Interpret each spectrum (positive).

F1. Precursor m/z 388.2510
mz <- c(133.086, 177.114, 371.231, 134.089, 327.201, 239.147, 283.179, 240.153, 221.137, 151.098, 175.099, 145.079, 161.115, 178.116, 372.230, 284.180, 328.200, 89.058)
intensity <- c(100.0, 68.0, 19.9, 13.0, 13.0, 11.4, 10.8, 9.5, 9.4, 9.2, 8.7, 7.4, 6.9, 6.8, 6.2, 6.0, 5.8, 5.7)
assignment <- c("C6H13O3+ (*CCOCCOCCO)", "C8H17O4+ (*CCOCCOCCOCCO)", "C16H35O9+ loss of NH3", NA, "C14H31O8+ (*OCCOCCOCCOCCOCCOCCOCCO)", "C10H23O6+ (*OCCOCCOCCOCCOCCO)", NA, NA, NA, "C6H15O4+ (*OCCOCCOCCO)", NA, NA, NA, NA, NA, NA, "C13H30NO8+ loss of C3H8O", "C4H9O2+ (*CCOCCO)")
ID: [M+NH4]+ of C16H34O9, probably Octaethylene glycol, OCCOCCOCCOCCOCCOCCOCCOCCO. Confidence 0.85. tR 184 s.
Chance of each structure for C16H34O9 [M+NH4]+: 0.85 Octaethylene glycol, OCCOCCOCCOCCOCCOCCOCCOCCO; 0.15 not listed

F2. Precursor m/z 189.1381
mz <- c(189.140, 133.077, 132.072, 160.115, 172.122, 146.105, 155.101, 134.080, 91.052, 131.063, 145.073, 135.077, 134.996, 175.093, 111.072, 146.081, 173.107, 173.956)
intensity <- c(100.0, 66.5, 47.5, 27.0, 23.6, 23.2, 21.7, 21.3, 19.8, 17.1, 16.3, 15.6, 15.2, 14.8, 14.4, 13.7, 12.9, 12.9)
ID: The ion is C12H17N2+. This scan alone may not settle the call. tR 186 s.

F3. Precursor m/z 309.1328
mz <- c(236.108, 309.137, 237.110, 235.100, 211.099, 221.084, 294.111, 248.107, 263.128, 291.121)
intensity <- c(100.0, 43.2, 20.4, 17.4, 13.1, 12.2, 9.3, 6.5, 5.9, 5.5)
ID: Reads as metal adduct ion. Confidence 0.65. tR 194 s.

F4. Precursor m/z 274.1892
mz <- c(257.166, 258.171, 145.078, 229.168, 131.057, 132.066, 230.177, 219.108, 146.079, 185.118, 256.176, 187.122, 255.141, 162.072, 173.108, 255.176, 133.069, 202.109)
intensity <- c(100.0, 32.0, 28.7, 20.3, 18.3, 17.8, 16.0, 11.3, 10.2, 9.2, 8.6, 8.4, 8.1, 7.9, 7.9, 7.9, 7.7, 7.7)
assignment <- c("C16H21N2O+ loss of NH3", NA, NA, "C15H21N2+ loss of CH3NO", NA, NA, NA, NA, NA, NA, NA, "C12H15N2+ loss of C4H9NO", NA, NA, "C11H13N2+", NA, NA, NA)
ID: C16H24N3O+; most likely C16H23N3O as [M+H]+. No structure assigned. This scan alone may not settle the call. Confidence 0.75. tR 198 s.

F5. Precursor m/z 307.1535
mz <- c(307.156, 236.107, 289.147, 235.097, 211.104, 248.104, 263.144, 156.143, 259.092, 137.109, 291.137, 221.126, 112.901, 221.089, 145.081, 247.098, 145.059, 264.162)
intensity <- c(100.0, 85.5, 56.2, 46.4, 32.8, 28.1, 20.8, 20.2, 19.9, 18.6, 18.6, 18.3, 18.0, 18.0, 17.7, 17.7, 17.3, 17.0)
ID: Ranked ion formulas (unconfirmed): C18H19N4O+ (51% of fragment height). Neutral losses: H2O to 289.147. Fragments with one fitting formula: 137.109 C8H13N2+. tR 203 s.

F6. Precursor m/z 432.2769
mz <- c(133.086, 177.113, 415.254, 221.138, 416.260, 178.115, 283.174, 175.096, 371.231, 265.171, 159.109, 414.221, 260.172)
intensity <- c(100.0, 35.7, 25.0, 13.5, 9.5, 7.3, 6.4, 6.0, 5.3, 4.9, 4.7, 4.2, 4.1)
assignment <- c("C6H13O3+ (*CCOCCOCCO)", "C8H17O4+ (*CCOCCOCCOCCO)", "C18H39O10+ loss of NH3", "C10H21O5+ (*CCOCCOCCOCCOCCO)", NA, NA, "C12H27O7+ (*OCCOCCOCCOCCOCCOCCO)", "C8H15O4+", "C16H35O9+ (*OCCOCCOCCOCCOCCOCCOCCOCCO)", NA, NA, NA, NA)
ID: [M+NH4]+ of C18H38O10, probably Nonaethylene glycol, OCCOCCOCCOCCOCCOCCOCCOCCOCCO. Class: Organooxygen compounds. Confidence 0.87. tR 192 s.
Chance of each structure for C18H38O10 [M+NH4]+: 0.87 Nonaethylene glycol, OCCOCCOCCOCCOCCOCCOCCOCCOCCO; 0.13 not listed

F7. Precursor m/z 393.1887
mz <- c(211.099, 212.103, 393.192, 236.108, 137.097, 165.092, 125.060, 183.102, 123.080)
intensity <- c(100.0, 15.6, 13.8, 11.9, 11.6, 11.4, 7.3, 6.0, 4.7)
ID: Tentative composition C21H29O7+. This scan alone may not settle the call. Much of the strong signal is not assigned to this ion. tR 210 s.

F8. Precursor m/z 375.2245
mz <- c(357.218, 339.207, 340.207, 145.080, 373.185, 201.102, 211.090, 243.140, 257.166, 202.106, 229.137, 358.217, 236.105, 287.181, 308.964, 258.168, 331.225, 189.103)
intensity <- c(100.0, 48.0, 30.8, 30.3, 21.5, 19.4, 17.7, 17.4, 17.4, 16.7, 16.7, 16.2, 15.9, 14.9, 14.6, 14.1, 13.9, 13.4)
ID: Neutral losses: H2O to 357.218, 2 H2O to 339.207. tR 203 s.

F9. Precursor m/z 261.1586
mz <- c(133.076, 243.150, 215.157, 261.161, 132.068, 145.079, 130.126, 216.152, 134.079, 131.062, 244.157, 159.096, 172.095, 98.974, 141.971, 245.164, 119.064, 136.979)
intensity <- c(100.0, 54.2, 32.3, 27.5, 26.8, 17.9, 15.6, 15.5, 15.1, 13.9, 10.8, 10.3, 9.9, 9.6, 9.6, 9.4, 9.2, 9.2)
assignment <- c("C8H9N2+", "C15H19N2O+ loss of H2O", NA, "C15H21N2O2+ (precursor)", NA, NA, NA, NA, NA, "C8H7N2+", NA, NA, NA, NA, NA, NA, NA, NA)
ID: C15H21N2O2+; most likely C15H20N2O2 as [M+H]+. No structure assigned. Confidence 0.80. tR 206 s.

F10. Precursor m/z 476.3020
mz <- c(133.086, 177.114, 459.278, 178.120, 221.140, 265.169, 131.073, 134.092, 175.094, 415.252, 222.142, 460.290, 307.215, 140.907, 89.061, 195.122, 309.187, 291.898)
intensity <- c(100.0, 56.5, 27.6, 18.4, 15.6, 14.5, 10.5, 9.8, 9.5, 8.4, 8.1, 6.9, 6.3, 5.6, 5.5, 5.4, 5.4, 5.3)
assignment <- c("C6H13O3+ (*CCOCCOCCO)", "C8H17O4+ (*CCOCCOCCOCCO)", "C20H43O11+ loss of NH3", NA, "C10H21O5+ (*CCOCCOCCOCCOCCO)", NA, NA, NA, NA, "C18H39O10+ (*OCCOCCOCCOCCOCCOCCOCCOCCOCCO)", NA, NA, NA, NA, "C4H9O2+ (*CCOCCO)", "C8H19O5+ (*OCCOCCOCCOCCO)", NA, NA)
ID: [M+NH4]+ of C20H42O11, probably decaethylene glycol, OCCOCCOCCOCCOCCOCCOCCOCCOCCOCCO. Class: Organooxygen compounds. Confidence 0.83. tR 199 s.
Chance of each structure for C20H42O11 [M+NH4]+: 0.83 decaethylene glycol, OCCOCCOCCOCCOCCOCCOCCOCCOCCOCCO; 0.17 not listed

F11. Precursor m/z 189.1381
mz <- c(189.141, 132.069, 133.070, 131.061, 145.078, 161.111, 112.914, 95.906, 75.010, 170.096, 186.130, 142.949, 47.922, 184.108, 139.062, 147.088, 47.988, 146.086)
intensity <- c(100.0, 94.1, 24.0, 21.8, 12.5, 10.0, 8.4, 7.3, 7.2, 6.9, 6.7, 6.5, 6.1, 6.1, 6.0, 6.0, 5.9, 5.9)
assignment <- c("C12H17N2+ (precursor)", NA, NA, "C8H7N2+ loss of C4H10", "C9H9N2+ loss of C3H8", NA, NA, NA, NA, NA, NA, NA, NA, NA, NA, NA, NA, NA)
ID: [M+H]+ of C12H16N2; best candidate, uncertain: 2-pentyl-1H-benzimidazole, CCCCCc1nc2ccccc2[nH]1. This scan alone may not settle the call. Confidence 0.58. tR 203 s.
Chance of each structure for C12H16N2 [M+H]+: 0.58 2-pentyl-1H-benzimidazole, CCCCCc1nc2ccccc2[nH]1; 0.05 2-(3-methylbutyl)-1H-pyrrolo[2,3-b]pyridine, CC(C)CCc1cc2cccnc2[nH]1; 0.37 not listed

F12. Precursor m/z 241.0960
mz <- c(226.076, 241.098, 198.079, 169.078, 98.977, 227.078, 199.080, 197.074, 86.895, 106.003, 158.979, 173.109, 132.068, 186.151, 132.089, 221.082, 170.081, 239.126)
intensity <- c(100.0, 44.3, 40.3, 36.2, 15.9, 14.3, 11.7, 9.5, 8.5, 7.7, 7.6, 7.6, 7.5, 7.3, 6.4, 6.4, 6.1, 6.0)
assignment <- c(NA, "C14H13N2O2+ (precursor)", NA, "C11H9N2+ loss of C3H4O2", NA, NA, NA, NA, NA, NA, NA, NA, NA, NA, NA, NA, NA, NA)
ID: C14H13N2O2+; most likely C14H12N2O2 as [M+H]+. No structure assigned. This scan alone may not settle the call. Confidence 0.77. tR 196 s.

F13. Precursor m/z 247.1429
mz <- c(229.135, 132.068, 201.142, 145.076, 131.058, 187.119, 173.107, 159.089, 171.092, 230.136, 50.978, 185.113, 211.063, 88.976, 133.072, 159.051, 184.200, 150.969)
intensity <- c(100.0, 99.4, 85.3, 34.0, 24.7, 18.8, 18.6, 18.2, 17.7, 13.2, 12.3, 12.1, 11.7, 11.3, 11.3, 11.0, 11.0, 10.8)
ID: Tentative composition C14H19N2O2+. This scan alone may not settle the call. Much of the strong signal is not assigned to this ion. tR 186 s.

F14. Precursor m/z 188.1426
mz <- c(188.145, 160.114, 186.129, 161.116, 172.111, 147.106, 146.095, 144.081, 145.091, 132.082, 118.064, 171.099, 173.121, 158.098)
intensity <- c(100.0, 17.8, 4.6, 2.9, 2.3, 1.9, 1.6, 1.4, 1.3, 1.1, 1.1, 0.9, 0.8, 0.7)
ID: C13H18N+; most likely C13H17N as [M+H]+. No structure assigned. tR 195 s.

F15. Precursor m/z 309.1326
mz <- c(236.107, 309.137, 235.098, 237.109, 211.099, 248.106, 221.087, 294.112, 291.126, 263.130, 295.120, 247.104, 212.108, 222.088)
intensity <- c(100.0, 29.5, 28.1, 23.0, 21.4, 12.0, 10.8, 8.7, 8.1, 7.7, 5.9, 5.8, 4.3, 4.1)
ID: Reads as metal adduct ion. Confidence 0.65. tR 196 s.

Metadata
MS platform: impact
Preparation in this study: Sea surface water extracted on C18 or carbon solid phase; aerosol collected as sea spray; injections of 5-20 uL; reversed-phase LC on Bruker maXis Impact QTOF.
Sample metadata: method: injection 20 uL; extract: C18 solid-phase filter; material: sea surface water
Data set: CAICE CARB C18 Aerosol Headspace Samples Maxis Impact LCMS Runs
